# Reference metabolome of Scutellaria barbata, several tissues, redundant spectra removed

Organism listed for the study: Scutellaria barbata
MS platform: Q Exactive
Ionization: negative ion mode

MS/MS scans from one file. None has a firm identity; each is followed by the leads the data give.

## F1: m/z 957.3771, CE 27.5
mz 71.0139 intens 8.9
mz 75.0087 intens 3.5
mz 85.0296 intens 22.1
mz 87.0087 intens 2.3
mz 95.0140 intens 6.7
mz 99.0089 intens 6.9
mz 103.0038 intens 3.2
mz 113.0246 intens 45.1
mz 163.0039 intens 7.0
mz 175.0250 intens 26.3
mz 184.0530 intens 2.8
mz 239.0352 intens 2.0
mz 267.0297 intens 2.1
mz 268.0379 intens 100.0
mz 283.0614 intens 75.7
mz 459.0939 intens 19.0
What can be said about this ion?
Best ion formula, uncertain: C49H57N4O16-. Confidence 0.56.

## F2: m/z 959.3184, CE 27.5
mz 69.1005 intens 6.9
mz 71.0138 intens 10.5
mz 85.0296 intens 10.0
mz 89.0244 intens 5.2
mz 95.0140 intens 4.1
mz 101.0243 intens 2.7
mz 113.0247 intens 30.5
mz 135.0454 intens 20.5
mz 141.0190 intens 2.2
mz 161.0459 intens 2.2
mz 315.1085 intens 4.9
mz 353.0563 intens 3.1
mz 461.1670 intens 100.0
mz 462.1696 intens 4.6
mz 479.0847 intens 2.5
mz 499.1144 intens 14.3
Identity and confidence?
By mass alone: 113.0247 C5H5O3-, 89.0244 C3H5O3-, 85.0296 C4H5O2-, 71.0138 C3H3O2-.

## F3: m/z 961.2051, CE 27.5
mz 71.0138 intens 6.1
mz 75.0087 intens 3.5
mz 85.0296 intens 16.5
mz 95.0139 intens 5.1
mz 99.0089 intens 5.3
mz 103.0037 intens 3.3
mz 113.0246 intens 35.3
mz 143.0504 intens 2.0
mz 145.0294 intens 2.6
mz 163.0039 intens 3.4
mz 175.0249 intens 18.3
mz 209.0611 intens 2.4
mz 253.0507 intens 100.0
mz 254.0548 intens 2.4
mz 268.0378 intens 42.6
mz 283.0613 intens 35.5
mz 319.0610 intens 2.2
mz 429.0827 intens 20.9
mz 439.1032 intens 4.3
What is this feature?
By mass alone: 113.0246 C5H5O3-, 99.0089 C4H3O3-, 95.0139 C5H3O2-, 85.0296 C4H5O2-, 71.0138 C3H3O2-.

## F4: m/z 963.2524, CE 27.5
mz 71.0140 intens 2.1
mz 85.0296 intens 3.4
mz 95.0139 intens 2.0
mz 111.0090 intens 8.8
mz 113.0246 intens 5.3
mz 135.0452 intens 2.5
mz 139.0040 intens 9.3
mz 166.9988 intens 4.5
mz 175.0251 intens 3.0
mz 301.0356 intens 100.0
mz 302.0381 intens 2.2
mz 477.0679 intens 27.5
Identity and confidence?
By mass alone: 113.0246 C5H5O3-, 111.0090 C5H3O3-.

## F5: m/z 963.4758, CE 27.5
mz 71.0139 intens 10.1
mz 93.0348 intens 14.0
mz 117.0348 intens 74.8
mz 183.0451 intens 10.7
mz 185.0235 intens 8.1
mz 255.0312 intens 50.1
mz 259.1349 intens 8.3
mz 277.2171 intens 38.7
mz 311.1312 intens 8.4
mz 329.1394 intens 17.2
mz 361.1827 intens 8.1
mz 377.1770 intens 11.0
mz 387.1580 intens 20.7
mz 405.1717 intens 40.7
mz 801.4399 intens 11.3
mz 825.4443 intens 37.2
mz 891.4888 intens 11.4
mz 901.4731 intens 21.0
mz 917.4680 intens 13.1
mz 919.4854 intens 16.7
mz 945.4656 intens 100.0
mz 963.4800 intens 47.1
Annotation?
Precursor loses H2O to 945.4656, CO2 to 919.4854. By mass alone: 93.0348 C6H5O-, 71.0139 C3H3O2-.

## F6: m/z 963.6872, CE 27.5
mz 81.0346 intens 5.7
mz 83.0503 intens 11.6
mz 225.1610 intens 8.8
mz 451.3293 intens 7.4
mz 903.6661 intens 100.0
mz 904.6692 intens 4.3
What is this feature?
Tentatively O=C1CCCCC(=O)NCCCCCCNC(=O)CCCCC(=O)NCCCCCCNC(=O)CCCCC(=O)NCCCCCCNC(=O)CCCCC(=O)NCCCCCCN1 (C48H88N8O8, [M+CH3COO]-). Confidence 0.68.
Possible structures for C48H88N8O8 [M+CH3COO]- (probability): 68% O=C1CCCCC(=O)NCCCCCCNC(=O)CCCCC(=O)NCCCCCCNC(=O)CCCCC(=O)NCCCCCCNC(=O)CCCCC(=O)NCCCCCCN1; 32% other

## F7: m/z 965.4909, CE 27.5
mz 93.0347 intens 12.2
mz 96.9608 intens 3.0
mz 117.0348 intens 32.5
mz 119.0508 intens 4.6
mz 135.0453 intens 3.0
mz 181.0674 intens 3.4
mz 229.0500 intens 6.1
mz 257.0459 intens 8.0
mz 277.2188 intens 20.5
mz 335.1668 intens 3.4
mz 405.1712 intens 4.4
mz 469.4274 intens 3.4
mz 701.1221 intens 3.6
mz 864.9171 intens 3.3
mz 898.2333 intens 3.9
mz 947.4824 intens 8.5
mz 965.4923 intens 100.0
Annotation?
Precursor loses H2O to 947.4824. By mass alone: 93.0347 C6H5O-.

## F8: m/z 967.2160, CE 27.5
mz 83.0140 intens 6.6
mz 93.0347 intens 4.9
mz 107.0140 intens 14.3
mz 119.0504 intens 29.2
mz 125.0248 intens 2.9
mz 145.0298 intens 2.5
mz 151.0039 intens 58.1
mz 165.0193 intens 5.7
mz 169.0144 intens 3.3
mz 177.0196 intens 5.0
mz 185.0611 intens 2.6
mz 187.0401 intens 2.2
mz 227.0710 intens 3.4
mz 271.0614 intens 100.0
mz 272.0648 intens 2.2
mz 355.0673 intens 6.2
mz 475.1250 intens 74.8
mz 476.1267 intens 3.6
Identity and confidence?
Best ion formula, uncertain: C45H43O24-. Confidence 0.58.
